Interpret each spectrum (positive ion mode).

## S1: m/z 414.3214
271.154|607 C14H23O5+, 262.230|137 C18H30O+•, 183.100|162, 177.113|163, 165.091|436 C10H13O2+, 133.087|438, 121.065|783 C8H9O+, 89.060|999, 85.102|313 C6H13+, 81.071|322 C6H9+, 71.086|316 C5H11+, 57.071|142 C4H9+
[M+NH4]+ of C23H40O5; a weak lead is nonoxynol 4, CCCCCCCCCc1ccc(OCCOCCOCCOCCO)cc1 or something close to it. It comes off at 12.0 min. Collision energy 30.
Possible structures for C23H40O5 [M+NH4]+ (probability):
  CCCCCCC(C)(C)c1ccc(OCCOCCOCCOCCO)cc1, p=0.30
  nonoxynol 4, CCCCCCCCCc1ccc(OCCOCCOCCOCCO)cc1, p=0.19
  something else, p=0.51

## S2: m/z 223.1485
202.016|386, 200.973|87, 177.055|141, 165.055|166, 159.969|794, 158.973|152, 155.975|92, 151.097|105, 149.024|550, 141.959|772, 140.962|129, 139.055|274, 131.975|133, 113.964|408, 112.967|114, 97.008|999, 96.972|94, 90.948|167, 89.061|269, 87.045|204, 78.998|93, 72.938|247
No annotation. It comes off at 12.0 min. Collision energy 30.

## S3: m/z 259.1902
217.032|228, 185.118|113 C10H17O3+, 184.970|55, 175.985|59, 174.985|999, 172.953|117, 171.101|112, 167.073|75, 157.974|80, 156.976|82, 151.961|49, 147.065|404 C6H11O4+, 139.963|132, 133.950|58, 129.055|760 C6H9O3+, 113.060|81 C6H9O2+, 111.045|493 C6H7O2+, 101.060|415 C5H9O2+, 93.905|56, 57.071|189 C4H9+, 55.055|47 C4H7+
Tentatively dibutyladipate, CCCCOC(=O)CCCCC(=O)OCCCC (C14H26O4, [M+H]+). Class: Fatty Acyls. The spectrum may be mixed. It comes off at 12.0 min. Collision energy 30.
Possible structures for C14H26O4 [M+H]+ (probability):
  dibutyladipate, CCCCOC(=O)CCCCC(=O)OCCCC, p=0.54
  Diisobutyl adipate, CC(C)COC(=O)CCCCC(=O)OCC(C)C, p=0.19
  something else, p=0.27

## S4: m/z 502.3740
247.207|381 C17H27O+, 222.788|294, 165.092|454 C10H13O2+, 133.086|999, 121.065|395 C8H9O+, 90.977|324, 89.060|946, 69.972|256
Best ion formula, uncertain: C27H52NO7+. It comes off at 12.1 min. Collision energy 30.

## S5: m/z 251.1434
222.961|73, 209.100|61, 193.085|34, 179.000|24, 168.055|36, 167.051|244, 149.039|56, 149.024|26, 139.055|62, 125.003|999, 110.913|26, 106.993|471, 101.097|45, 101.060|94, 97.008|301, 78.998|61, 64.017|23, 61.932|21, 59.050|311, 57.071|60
No confident match or formula. The spectrum may be mixed. It comes off at 12.1 min. Collision energy 30.

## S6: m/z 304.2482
199.170|61 C12H23O2+, 112.121|83, 111.117|999 C8H15+, 71.050|23, 69.071|304 C5H9+
[M+NH4]+ of C16H30O4, probably 2,2,4-Trimethyl-1,3-pentadienol diisobutyrate, CC(C)C(=O)OCC(C)(C)C(OC(=O)C(C)C)C(C)C. Class: Carboxylic acids and derivatives. It comes off at 12.2 min. Collision energy 30.
Possible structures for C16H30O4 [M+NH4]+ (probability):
  2,2,4-Trimethyl-1,3-pentadienol diisobutyrate, CC(C)C(=O)OCC(C)(C)C(OC(=O)C(C)C)C(C)C, p=0.87
  (3-butanoyloxy-2,2,4-trimethylpentyl) butanoate, CCCC(=O)OCC(C)(C)C(OC(=O)CCC)C(C)C, p=0.04
  something else, p=0.09

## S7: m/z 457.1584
457.157|999 C21H26N2NaO8+ (precursor), 385.026|59, 165.091|82 C10H13O2+, 133.086|126 C6H13O3+, 121.065|61 C8H9O+, 106.039|56, 89.060|107 C4H9O2+, 71.086|69 C5H11+
Ion C21H26N2NaO8+, likely [M+Na]+ of C21H26N2O8; structure open. Class: Benzene and substituted derivatives. Another ion of the same compound would help confirm this. It comes off at 12.2 min. Collision energy 30.

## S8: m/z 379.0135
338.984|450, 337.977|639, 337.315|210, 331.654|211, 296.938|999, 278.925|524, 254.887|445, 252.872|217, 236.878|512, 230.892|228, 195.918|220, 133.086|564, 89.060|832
Likely inorganic or metal-containing ion. It comes off at 12.3 min. Collision energy 30.

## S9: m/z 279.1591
209.081|65 C11H13O4+, 191.071|49 C11H11O3+, 179.001|22, 172.953|43, 167.034|24, 153.957|33, 150.027|91, 149.024|999 C8H5O3+, 135.946|52, 90.977|28, 57.071|71 C4H9+
Ion C16H23O4+, likely [M+H]+ of C16H22O4; structure open. Class: Benzene and substituted derivatives. This scan alone may not settle the call. It comes off at 12.3 min. Collision energy 30.
Possible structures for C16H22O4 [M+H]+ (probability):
  Dibutyl phthalate, CCCCOC(=O)c1ccccc1C(=O)OCCCC, p=0.30
  Diisobutyl phthalate, CC(C)COC(=O)c1ccccc1C(=O)OCC(C)C, p=0.08
  something else, p=0.62

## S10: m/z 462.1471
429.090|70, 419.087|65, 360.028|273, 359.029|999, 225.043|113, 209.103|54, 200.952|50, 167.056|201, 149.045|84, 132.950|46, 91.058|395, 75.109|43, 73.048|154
Likely siloxane background ion. It comes off at 12.3 min. Collision energy 30.

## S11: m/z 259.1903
220.145|45, 217.032|259, 214.997|43, 208.955|59, 185.117|104 C10H17O3+, 184.970|80, 176.960|51, 174.985|999, 171.102|60 C9H15O3+, 157.974|71, 156.975|122, 147.066|468 C6H11O4+, 139.963|70, 135.033|57, 133.950|57, 130.059|76, 129.055|727 C6H9O3+, 113.060|94 C6H9O2+, 111.045|401 C6H7O2+, 101.060|403 C5H9O2+, 57.071|227 C4H9+, 55.055|53 C4H7+
Tentatively dibutyladipate, CCCCOC(=O)CCCCC(=O)OCCCC (C14H26O4, [M+H]+). Class: Fatty Acyls. It comes off at 12.4 min. Collision energy 30.
Possible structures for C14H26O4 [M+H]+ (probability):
  dibutyladipate, CCCCOC(=O)CCCCC(=O)OCCCC, p=0.54
  Diisobutyl adipate, CC(C)COC(=O)CCCCC(=O)OCC(C)C, p=0.19
  something else, p=0.27

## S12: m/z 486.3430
315.180|559, 165.092|437 C10H13O2+, 133.086|430, 121.065|531 C8H9O+, 119.940|211, 89.060|393, 85.102|264 C6H13+, 84.896|227, 73.029|999 C3H5O2+, 71.086|481 C5H11+
Ion C26H48NO7+, likely [M+NH4]+ of C26H44O7; structure open. It comes off at 12.4 min. Collision energy 30.

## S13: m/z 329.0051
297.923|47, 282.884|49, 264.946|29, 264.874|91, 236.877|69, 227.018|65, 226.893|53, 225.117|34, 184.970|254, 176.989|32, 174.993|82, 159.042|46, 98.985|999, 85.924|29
Likely inorganic or metal-containing ion. This scan alone may not settle the call. It comes off at 12.4 min. Collision energy 30.

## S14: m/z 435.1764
260.267|132, 132.045|661 C8H6NO+, 107.959|110, 106.066|207 C7H8N+, 93.055|999 C3H9O3+, 90.977|150, 80.961|101, 76.051|107, 75.045|709 C3H7O2+, 57.034|375 C3H5O+
Best ion formula, uncertain: C21H27N2O8+. It comes off at 12.4 min. Collision energy 30.
Possible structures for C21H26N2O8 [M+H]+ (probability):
  O=C(Nc1ccc(Cc2ccc(NC(=O)OCC(O)CO)cc2)cc1)OCC(O)CO (in silico), p=0.18
  something else, p=0.82

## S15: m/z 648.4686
614.899|300, 563.648|282, 305.249|507 C20H33O2+, 261.218|340, 166.951|279, 159.170|263, 135.147|229, 133.086|999, 89.060|925, 85.102|406 C6H13+, 82.047|259, 71.086|355 C5H11+
Ion C34H66NO10+, likely [M+NH4]+ of C34H62O10; structure open. It comes off at 12.5 min. Collision energy 30.
Possible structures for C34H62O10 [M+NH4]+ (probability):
  CCCCCCCCCc1ccc(OCCOCCCOCCOCCOCCOCCOCCOCCOCCO)cc1 (in silico), p=0.11
  something else, p=0.89

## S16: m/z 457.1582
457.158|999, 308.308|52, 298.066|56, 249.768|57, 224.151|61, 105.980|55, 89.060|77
Ion formula C21H26N2NaO8+; adduct and structure open. Another ion of the same compound would help confirm this. It comes off at 12.5 min. Collision energy 30.

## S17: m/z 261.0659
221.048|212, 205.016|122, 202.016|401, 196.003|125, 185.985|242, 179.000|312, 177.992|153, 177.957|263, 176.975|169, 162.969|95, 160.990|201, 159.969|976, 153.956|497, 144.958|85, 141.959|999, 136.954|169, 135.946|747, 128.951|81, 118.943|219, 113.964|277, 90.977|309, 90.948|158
Probably not a sample metabolite as such: iron adduct ion, FeC9H19NO4+. It comes off at 12.6 min. Collision energy 30.

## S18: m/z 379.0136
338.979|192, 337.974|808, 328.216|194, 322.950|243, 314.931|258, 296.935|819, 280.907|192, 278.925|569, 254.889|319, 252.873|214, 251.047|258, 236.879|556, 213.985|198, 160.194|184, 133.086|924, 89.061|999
Likely inorganic or metal-containing ion. It comes off at 12.6 min. Collision energy 30.

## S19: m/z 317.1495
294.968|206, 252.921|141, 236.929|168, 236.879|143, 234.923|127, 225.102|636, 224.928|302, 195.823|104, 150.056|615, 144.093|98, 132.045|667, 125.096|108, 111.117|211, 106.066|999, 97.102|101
Unknown. It comes off at 12.6 min. Collision energy 30.

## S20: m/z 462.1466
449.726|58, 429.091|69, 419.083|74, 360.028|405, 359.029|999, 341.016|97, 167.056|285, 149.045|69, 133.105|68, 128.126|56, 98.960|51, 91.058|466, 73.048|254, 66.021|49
Likely siloxane background ion. It comes off at 12.6 min. Collision energy 30.

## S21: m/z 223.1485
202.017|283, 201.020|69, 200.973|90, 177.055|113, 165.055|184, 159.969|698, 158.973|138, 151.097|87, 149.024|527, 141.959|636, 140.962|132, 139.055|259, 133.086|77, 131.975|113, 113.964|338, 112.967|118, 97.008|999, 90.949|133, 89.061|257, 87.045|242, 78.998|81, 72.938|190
No annotation. It comes off at 12.6 min. Collision energy 30.

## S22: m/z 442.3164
271.154|768 C14H23O5+, 214.973|257, 165.091|612 C10H13O2+, 133.086|285, 121.066|599 C8H9O+, 89.061|489, 85.102|432 C6H13+, 81.876|220, 73.029|999 C3H5O2+, 71.086|793 C5H11+, 71.082|200, 68.068|230, 57.071|295 C4H9+
Ion C24H44NO6+, likely [M+NH4]+ of C24H40O6; structure open. It comes off at 12.7 min. Collision energy 30.

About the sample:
Study organism: Reticulitermes speratus
Instrument: Q Exactive
Sample: organism: Reticulitermes speratus; isolate: PKMC_MT548; sex: male; tissue: Primary king midgut content
Accession: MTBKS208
